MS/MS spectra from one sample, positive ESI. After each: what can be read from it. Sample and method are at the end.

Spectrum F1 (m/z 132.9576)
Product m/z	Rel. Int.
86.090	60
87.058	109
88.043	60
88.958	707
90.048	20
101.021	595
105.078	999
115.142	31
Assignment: Reads as inorganic or metal-containing ion. This scan alone may not settle the call. Estimated probability 0.72. It comes off at 10.5 min.

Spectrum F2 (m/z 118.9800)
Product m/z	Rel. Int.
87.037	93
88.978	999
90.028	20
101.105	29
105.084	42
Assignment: Reads as inorganic or metal-containing ion. This scan alone may not settle the call. Estimated probability 0.78. It comes off at 10.5 min.

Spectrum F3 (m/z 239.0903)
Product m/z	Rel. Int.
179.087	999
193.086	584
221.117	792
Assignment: Best ion formula, uncertain: C12H15O5+. This scan alone may not settle the call. Much of the strong signal is not assigned to this ion. It comes off at 10.5 min.

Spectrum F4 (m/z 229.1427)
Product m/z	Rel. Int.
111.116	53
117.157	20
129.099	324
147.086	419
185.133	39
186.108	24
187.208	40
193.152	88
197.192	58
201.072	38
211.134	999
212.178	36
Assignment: Likely formula C12H20O4 ([M+H]+, ion C12H21O4+). Estimated probability 0.71. It comes off at 10.5 min.
Peak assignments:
111.116: C8H15+
211.134: C12H19O3+

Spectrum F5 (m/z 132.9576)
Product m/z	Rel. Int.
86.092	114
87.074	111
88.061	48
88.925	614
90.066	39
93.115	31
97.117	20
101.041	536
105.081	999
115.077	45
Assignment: Reads as inorganic or metal-containing ion. This scan alone may not settle the call. Estimated probability 0.73. It comes off at 10.5 min.

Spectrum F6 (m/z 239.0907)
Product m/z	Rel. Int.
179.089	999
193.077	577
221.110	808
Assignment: Best ion formula, uncertain: C12H15O5+. This scan alone may not settle the call. Much of the strong signal is not assigned to this ion. It comes off at 10.5 min.

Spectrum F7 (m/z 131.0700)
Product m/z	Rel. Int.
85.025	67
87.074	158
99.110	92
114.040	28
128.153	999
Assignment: Best ion formula, uncertain: C6H11O3+. This scan alone may not settle the call. Much of the strong signal is not assigned to this ion. It comes off at 10.5 min.

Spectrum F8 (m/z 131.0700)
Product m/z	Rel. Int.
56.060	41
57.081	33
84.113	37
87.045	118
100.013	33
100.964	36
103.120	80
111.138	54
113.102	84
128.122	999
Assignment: Best ion formula, uncertain: C6H11O3+. This scan alone may not settle the call. Much of the strong signal is not assigned to this ion. It comes off at 10.5 min.

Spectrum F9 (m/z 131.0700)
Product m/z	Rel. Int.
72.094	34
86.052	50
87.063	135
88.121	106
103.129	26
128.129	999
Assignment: Best ion formula, uncertain: C6H11O3+. Much of the strong signal is not assigned to this ion. It comes off at 10.6 min.

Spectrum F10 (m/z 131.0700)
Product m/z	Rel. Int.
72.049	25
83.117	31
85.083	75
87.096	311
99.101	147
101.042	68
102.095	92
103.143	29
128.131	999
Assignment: Best ion formula, uncertain: C6H11O3+. Much of the strong signal is not assigned to this ion. It comes off at 10.6 min.

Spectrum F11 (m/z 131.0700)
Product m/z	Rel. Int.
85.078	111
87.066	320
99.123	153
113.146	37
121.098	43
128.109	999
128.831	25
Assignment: Best ion formula, uncertain: C6H11O3+. Much of the strong signal is not assigned to this ion. It comes off at 10.6 min.

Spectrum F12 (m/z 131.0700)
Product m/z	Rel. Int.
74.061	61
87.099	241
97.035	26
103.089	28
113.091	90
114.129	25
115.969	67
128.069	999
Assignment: Best ion formula, uncertain: C6H11O3+. Much of the strong signal is not assigned to this ion. It comes off at 10.6 min.

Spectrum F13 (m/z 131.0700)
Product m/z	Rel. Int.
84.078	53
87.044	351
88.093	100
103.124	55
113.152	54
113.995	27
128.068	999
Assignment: Best ion formula, uncertain: C6H11O3+. This scan alone may not settle the call. Much of the strong signal is not assigned to this ion. It comes off at 10.6 min.

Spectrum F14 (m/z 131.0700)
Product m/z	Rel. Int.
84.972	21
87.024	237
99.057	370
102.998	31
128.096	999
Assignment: Best ion formula, uncertain: C6H11O3+. Much of the strong signal is not assigned to this ion. It comes off at 10.7 min.

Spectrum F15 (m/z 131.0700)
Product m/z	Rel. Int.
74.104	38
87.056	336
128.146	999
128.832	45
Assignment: Best ion formula, uncertain: C6H11O3+. This scan alone may not settle the call. Much of the strong signal is not assigned to this ion. It comes off at 10.7 min.

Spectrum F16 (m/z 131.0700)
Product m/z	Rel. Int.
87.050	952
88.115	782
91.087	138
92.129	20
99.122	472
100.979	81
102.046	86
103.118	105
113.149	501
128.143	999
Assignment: Best ion formula, uncertain: C6H11O3+. Much of the strong signal is not assigned to this ion. It comes off at 10.8 min.

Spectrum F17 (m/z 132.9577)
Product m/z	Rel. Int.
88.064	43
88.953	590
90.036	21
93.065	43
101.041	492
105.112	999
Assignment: Reads as inorganic or metal-containing ion. This scan alone may not settle the call. Estimated probability 0.72. It comes off at 10.8 min.

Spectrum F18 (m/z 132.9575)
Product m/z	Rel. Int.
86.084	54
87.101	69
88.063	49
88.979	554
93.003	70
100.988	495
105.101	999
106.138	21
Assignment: Reads as inorganic or metal-containing ion. This scan alone may not settle the call. Estimated probability 0.73. It comes off at 10.9 min.

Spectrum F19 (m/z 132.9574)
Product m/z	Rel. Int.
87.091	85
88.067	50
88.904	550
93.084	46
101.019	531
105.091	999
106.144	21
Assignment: Reads as inorganic or metal-containing ion. This scan alone may not settle the call. Estimated probability 0.61. It comes off at 10.9 min.

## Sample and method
Organism: Homo sapiens
MS platform: LTQ Orbitrap Velos (Thermo Scientific)
Sample metadata: material: maternal plasma
Project: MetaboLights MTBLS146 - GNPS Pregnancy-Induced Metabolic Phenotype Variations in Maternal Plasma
